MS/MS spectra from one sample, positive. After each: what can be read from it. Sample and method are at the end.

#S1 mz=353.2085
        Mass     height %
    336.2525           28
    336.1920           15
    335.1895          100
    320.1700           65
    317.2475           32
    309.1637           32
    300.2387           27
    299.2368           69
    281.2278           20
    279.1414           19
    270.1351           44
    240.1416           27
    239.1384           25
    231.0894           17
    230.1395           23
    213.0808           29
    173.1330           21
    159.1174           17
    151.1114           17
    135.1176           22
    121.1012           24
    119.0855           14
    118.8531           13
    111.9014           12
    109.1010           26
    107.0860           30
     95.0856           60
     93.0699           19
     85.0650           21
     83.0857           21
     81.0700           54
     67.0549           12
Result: The ion is C18H34KO4+. Another ion of the same compound would help confirm this. It comes off at 4.7 min.

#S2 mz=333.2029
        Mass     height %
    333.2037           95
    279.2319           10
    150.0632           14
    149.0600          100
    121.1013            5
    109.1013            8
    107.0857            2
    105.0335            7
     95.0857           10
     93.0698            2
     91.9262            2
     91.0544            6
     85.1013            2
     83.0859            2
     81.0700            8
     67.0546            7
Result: C18H30NaO4+; most likely C18H30O4 as [M+Na]+. No structure assigned. A better scan would help confirm this. Estimated probability 0.72. It comes off at 4.7 min.

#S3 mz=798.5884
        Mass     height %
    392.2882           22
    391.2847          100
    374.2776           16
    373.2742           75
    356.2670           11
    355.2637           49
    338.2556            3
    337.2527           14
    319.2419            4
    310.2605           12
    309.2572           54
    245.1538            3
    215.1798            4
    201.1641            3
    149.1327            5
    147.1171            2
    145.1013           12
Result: Likely 12-Ketolithocholic acid, CC(CCC(=O)O)C1CCC2C3CCC4CC(O)CCC4(C)C3CC(=O)C12C or a close isomer (C24H38O4, [2M+NH4]+). Class: Steroids and steroid derivatives. Another ion of the same compound would help confirm this. Estimated probability 0.75. It comes off at 4.8 min.

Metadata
Organism or sample type: Mus musculus
MS platform: QExactive
Strain: DBA/2J
Time: 2 weeks
Material: feces
Dataset: Mouse Paroxetine administration
